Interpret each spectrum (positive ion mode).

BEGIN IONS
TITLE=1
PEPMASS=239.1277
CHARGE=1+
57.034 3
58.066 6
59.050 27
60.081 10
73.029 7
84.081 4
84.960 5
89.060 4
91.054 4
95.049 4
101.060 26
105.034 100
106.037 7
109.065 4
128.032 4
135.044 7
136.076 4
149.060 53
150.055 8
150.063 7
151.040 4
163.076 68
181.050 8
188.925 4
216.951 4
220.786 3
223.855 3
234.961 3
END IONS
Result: Tentative composition C13H19O4+. Estimated probability 0.71. Elutes at 0.5 min.
Annotated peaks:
- m/z 59.050 C3H7O+ (C10H12O3 lost)
- m/z 73.029 C3H5O2+ (C10H14O2 lost)
- m/z 89.060 C4H9O2+ (C9H10O2 lost)
- m/z 101.060 C5H9O2+ (C8H10O2 lost)
- m/z 105.034 C7H5O+ (C6H14O3 lost)
- m/z 135.044 C8H7O2+ (C5H12O2 lost)
- m/z 149.060 C9H9O2+ (C4H10O2 lost)
- m/z 163.076 C10H11O2+ (C3H8O2 lost)
- m/z 181.050 C9H9O4+ (C4H10 lost)

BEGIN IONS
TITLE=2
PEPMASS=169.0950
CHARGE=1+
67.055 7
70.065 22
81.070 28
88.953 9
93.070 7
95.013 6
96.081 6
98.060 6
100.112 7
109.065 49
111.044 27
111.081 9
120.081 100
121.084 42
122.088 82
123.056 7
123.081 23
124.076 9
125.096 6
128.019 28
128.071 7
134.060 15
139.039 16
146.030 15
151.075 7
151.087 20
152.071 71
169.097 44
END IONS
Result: The ion is C8H13N2O2+. Elutes at 0.5 min.

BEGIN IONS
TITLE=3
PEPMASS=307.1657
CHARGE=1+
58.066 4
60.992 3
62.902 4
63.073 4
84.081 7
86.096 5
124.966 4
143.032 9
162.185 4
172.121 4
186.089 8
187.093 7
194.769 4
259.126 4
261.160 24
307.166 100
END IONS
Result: Tentative composition C16H23N2O4+. Estimated probability 0.84. Elutes at 0.7 min.
Annotated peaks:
- m/z 58.066 C3H8N+
- m/z 60.992 CHO3+
- m/z 84.081 C5H10N+
- m/z 86.096 C5H12N+
- m/z 261.160 C15H21N2O2+ (CH2O2 lost)
- m/z 307.166 C16H23N2O4+ (precursor)

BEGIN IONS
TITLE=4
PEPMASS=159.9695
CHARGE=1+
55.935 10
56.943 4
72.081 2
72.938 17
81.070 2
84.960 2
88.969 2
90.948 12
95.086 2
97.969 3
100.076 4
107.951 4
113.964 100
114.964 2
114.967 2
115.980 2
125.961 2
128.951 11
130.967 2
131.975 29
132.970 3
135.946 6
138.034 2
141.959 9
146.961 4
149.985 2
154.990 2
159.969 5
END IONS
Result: Reads as inorganic or metal-containing ion. Estimated probability 0.80. Elutes at 0.7 min.

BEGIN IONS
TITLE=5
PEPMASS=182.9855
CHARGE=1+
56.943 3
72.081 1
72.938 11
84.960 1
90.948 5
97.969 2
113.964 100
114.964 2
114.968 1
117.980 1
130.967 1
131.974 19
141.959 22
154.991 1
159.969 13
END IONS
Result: Reads as inorganic or metal-containing ion. Estimated probability 0.80. Elutes at 0.8 min.

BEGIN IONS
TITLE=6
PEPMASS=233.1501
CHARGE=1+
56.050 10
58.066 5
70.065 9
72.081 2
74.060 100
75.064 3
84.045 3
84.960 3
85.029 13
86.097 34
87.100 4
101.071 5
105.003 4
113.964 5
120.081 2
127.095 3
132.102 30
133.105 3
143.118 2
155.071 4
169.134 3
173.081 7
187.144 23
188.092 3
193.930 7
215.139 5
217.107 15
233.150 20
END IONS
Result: Likely formula C10H20N2O4 ([M+H]+, ion C10H21N2O4+). Likely class: Carboxylic acids and derivatives. Estimated probability 0.94. Elutes at 0.5 min.
Ranked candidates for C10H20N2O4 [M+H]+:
- Threonylleucine, CC(C)CC(NC(=O)C(N)C(C)O)C(=O)O 0.30
- Thr-Ile, CCC(C)C(NC(=O)C(N)C(C)O)C(=O)O 0.10
- other 0.60
Annotated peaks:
- m/z 56.050 C3H6N+ (C7H15NO4 lost)
- m/z 58.066 C3H8N+ (C7H13NO4 lost)
- m/z 70.065 C4H8N+ (C6H13NO4 lost)
- m/z 74.060 C3H8NO+ (C7H13NO3 lost)
- m/z 85.029 C4H5O2+ (C6H16N2O2 lost)
- m/z 86.097 C5H12N+ (C5H9NO4 lost)
- m/z 101.071 C4H9N2O+ (C6H12O3 lost)
- m/z 132.102 C6H14NO2+ (C4H7NO2 lost)
- m/z 155.071 C8H11O3+ (C2H10N2O lost)
- m/z 173.081 C8H13O4+ (C2H8N2 lost)
- m/z 187.144 C9H19N2O2+ (CH2O2 lost)
- m/z 215.139 C10H19N2O3+ (H2O lost)
- m/z 233.150 C10H21N2O4+ (precursor)

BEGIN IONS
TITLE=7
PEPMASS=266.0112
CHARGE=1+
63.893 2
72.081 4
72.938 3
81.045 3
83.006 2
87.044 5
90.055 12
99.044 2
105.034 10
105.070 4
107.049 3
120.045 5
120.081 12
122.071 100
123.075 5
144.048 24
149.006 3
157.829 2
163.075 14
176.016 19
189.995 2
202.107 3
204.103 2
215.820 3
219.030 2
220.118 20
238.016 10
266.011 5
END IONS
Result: Reads as iron adduct ion (FeC10H12NO4+). A better scan would help confirm this. Estimated probability 0.72. Elutes at 0.5 min.

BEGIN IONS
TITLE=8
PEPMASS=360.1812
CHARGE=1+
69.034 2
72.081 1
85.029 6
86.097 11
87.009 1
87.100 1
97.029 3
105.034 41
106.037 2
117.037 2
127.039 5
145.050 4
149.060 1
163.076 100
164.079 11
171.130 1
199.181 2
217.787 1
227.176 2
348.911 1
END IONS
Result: Tentatively Di(propylene glycol) dibenzoate, CC(COCC(C)OC(=O)c1ccccc1)OC(=O)c1ccccc1 (C20H22O5, [M+NH4]+). Likely class: Benzene and substituted derivatives. Estimated probability 0.61. Elutes at 0.8 min.
Ranked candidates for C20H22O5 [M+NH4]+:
- Di(propylene glycol) dibenzoate, CC(COCC(C)OC(=O)c1ccccc1)OC(=O)c1ccccc1 0.61
- 2-(2-benzoyloxypropoxy)propyl benzoate, CC(COC(=O)c1ccccc1)OCC(C)OC(=O)c1ccccc1 0.14
- 2-(1-benzoyloxypropan-2-yloxy)propyl benzoate, CC(COC(=O)c1ccccc1)OC(C)COC(=O)c1ccccc1 0.06
- 3-(3-benzoyloxypropoxy)propyl benzoate, O=C(OCCCOCCCOC(=O)c1ccccc1)c1ccccc1 0.04
- other 0.15
Annotated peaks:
- m/z 85.029 C4H5O2+
- m/z 105.034 C7H5O+
- m/z 127.039 C6H7O3+
- m/z 163.076 C10H11O2+ (C10H15NO3 lost)

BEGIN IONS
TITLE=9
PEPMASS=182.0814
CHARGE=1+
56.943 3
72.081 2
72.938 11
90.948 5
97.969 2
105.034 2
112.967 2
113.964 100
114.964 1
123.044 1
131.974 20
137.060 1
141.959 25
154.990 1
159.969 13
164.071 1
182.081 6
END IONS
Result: The ion is C9H12NO3+. Some main peaks are unassigned, so the spectrum may be mixed. Elutes at 0.7 min.

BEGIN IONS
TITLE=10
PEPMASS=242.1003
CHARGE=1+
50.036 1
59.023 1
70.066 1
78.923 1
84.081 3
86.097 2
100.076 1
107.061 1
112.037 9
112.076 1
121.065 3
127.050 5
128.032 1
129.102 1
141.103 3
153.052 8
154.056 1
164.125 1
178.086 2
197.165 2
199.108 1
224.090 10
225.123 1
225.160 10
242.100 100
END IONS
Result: Likely pantothenic acid, CC(C)(CO)C(O)C(=O)NCCC(=O)O (C9H17NO5, [M+Na]+). Estimated probability 0.74. Elutes at 0.5 min.
Ranked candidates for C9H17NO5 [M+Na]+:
- pantothenic acid, CC(C)(CO)C(O)C(=O)NCCC(=O)O 0.74
- 3-[(2,4-dihydroxy-4-methylpentanoyl)amino]propanoic acid, CC(C)(O)CC(O)C(=O)NCCC(=O)O 0.06
- CC(C)(CO)C(O)C(=O)OCCC(N)=O 0.05
- other 0.15
Annotated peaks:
- m/z 70.066 C4H8N+ (C5H9NaO5 lost)
- m/z 84.081 C5H10N+ (C4H7NaO5 lost)
- m/z 86.097 C5H12N+ (C4H5NaO5 lost)
- m/z 100.076 C5H10NO+ (C4H7NaO4 lost)
- m/z 112.037 C3H7NNaO2+ (C6H10O3 lost)
- m/z 112.076 C6H10NO+ (C3H7NaO4 lost)
- m/z 121.065 C8H9O+ (CH8NNaO4 lost)
- m/z 128.032 C3H7NNaO3+ (C6H10O2 lost)
- m/z 153.052 C6H10NaO3+ (C3H7NO2 lost)
- m/z 224.090 C9H15NNaO4+ (H2O lost)
- m/z 242.100 C9H17NNaO5+ (precursor)

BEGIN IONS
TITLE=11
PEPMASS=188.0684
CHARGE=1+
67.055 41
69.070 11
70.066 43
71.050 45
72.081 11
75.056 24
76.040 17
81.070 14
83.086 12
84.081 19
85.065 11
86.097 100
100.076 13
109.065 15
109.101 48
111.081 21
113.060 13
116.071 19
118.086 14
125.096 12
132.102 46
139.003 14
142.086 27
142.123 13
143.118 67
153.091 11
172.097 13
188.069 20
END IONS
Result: Tentative composition C9H11NNaO2+. Another ion of the same compound would help confirm this. Elutes at 0.5 min.

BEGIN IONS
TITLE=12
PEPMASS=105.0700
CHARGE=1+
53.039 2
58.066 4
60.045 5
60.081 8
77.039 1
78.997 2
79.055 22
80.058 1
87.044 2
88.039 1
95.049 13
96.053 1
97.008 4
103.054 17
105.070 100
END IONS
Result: The ion is C8H9+. May be an in-source fragment. Elutes at 0.6 min.

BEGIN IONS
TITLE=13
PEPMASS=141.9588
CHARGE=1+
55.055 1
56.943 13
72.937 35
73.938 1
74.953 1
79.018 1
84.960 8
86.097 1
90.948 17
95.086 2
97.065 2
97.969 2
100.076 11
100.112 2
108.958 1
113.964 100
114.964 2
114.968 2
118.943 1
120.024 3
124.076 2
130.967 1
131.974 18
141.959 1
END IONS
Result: Reads as inorganic or metal-containing ion. Estimated probability 0.80. Elutes at 0.6 min.

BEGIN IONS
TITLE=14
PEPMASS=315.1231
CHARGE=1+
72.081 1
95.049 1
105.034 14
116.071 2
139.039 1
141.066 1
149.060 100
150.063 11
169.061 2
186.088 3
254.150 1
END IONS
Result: Likely Diethylene glycol dibenzoate, O=C(OCCOCCOC(=O)c1ccccc1)c1ccccc1 (C18H18O5, [M+H]+). Estimated probability 0.84. Elutes at 0.8 min.
Ranked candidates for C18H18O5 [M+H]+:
- Diethylene glycol dibenzoate, O=C(OCCOCCOC(=O)c1ccccc1)c1ccccc1 0.84
- other 0.16
Annotated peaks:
- m/z 105.034 C7H5O+ benzoyl
- m/z 149.060 C9H9O2+ (C9H10O3 lost)

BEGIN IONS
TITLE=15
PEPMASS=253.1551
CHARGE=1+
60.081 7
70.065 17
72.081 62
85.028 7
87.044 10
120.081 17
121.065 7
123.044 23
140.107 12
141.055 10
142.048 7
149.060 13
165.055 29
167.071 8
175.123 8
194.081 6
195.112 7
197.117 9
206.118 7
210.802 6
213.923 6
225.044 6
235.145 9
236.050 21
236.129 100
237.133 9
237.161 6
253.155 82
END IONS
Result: Tentatively N-(4-aminobutyl)-3-(3,4-dihydroxyphenyl)propanimidic acid, NCCCCNC(=O)CCc1ccc(O)c(O)c1 (C13H20N2O3, [M+H]+). Estimated probability 0.70. Elutes at 0.5 min.
Ranked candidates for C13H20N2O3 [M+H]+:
- N-(4-aminobutyl)-3-(3,4-dihydroxyphenyl)propanimidic acid, NCCCCNC(=O)CCc1ccc(O)c(O)c1 0.70
- other 0.30
Annotated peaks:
- m/z 60.081 C3H10N+ (C10H11NO3 lost)
- m/z 70.065 C4H8N+ (C9H13NO3 lost)
- m/z 72.081 C4H10N+ (C9H11NO3 lost)
- m/z 85.028 C4H5O2+ (C9H16N2O lost)
- m/z 87.044 C4H7O2+ (C9H14N2O lost)
- m/z 120.081 C8H10N+ (C5H11NO3 lost)
- m/z 121.065 C8H9O+ (C5H12N2O2 lost)
- m/z 123.044 C7H7O2+ (C6H14N2O lost)
- m/z 140.107 C8H14NO+ (C5H7NO2 lost)
- m/z 141.055 C7H9O3+ (C6H12N2 lost)
- m/z 149.060 C9H9O2+ (C4H12N2O lost)
- m/z 165.055 C9H9O3+ (C4H12N2 lost)
- m/z 167.071 C9H11O3+ (C4H10N2 lost)
- m/z 175.123 C11H15N2+ (C2H6O3 lost)
- m/z 194.081 C10H12NO3+ (C3H9N lost)
- m/z 195.112 C10H15N2O2+ (C3H6O lost)
- m/z 197.117 C11H17O3+ (C2H4N2 lost)
- m/z 206.118 C12H16NO2+ (CH5NO lost)
- m/z 235.145 C13H19N2O2+ (H2O lost)
- m/z 236.129 C13H18NO3+ (NH3 lost)
- m/z 253.155 C13H21N2O3+ (precursor)

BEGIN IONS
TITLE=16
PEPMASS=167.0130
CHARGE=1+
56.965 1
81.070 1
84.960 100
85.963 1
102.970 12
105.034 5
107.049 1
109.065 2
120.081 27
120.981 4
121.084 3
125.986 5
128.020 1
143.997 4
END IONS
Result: Reads as calcium adduct ion (CaC5H7N2O2+). Estimated probability 0.86. Elutes at 0.6 min.

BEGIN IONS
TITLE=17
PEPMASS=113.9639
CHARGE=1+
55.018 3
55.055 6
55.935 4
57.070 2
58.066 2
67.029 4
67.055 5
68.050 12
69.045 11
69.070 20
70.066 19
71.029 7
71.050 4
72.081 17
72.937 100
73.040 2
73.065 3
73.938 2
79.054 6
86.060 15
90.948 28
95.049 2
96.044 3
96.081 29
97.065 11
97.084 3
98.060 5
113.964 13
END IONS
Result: Reads as iron adduct ion (FeC2H4NO+). Estimated probability 0.97. Elutes at 0.6 min.

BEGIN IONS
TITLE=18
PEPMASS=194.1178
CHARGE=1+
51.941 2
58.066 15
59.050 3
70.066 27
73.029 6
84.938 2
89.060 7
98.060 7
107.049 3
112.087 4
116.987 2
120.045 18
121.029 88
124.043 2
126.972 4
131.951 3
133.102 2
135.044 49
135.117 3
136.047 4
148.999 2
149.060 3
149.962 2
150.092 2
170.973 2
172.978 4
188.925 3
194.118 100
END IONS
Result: Tentative composition C11H16NO2+. Estimated probability 0.64. Elutes at 0.8 min.
Ranked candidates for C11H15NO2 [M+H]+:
- 3-(dimethylamino)-1-(4-hydroxyphenyl)propan-1-one, CN(C)CCC(=O)c1ccc(O)cc1 0.07
- 3,4-Methylenedioxy-N-methylamphetamine (MDMA), CNC(C)Cc1ccc2c(c1)OCO2 0.05
- other 0.88
Annotated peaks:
- m/z 58.066 C3H8N+ (C8H8O2 lost)
- m/z 70.066 C4H8N+ (C7H8O2 lost)
- m/z 73.029 C3H5O2+ (C8H11N lost)
- m/z 98.060 C5H8NO+ (C6H8O lost)
- m/z 120.045 C7H6NO+ (C4H10O lost)
- m/z 121.029 C7H5O2+ (C4H11N lost)
- m/z 135.044 C8H7O2+ (C3H9N lost)
- m/z 194.118 C11H16NO2+ (precursor)

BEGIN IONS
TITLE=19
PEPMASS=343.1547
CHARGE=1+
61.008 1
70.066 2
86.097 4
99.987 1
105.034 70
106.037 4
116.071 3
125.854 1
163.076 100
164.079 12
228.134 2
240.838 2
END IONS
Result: Tentatively Di(propylene glycol) dibenzoate, CC(COCC(C)OC(=O)c1ccccc1)OC(=O)c1ccccc1 (C20H22O5, [M+H]+). Likely class: Benzene and substituted derivatives. Estimated probability 0.61. Elutes at 0.8 min.
Ranked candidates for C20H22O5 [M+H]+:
- Di(propylene glycol) dibenzoate, CC(COCC(C)OC(=O)c1ccccc1)OC(=O)c1ccccc1 0.61
- 2-(2-benzoyloxypropoxy)propyl benzoate, CC(COC(=O)c1ccccc1)OCC(C)OC(=O)c1ccccc1 0.11
- 3-(3-benzoyloxypropoxy)propyl benzoate, O=C(OCCCOCCCOC(=O)c1ccccc1)c1ccccc1 0.10
- 2-(1-benzoyloxypropan-2-yloxy)propyl benzoate, CC(COC(=O)c1ccccc1)OC(C)COC(=O)c1ccccc1 0.09
- other 0.09
Annotated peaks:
- m/z 105.034 C7H5O+
- m/z 163.076 C10H11O2+ (C10H12O3 lost)

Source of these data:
Organism: Mus musculus
Instrument: Q Exactive
Material: feces
Method: C18 positive mode DDA Q Exactive
Study: Maternal Infant Mouse Antibiotics
Repository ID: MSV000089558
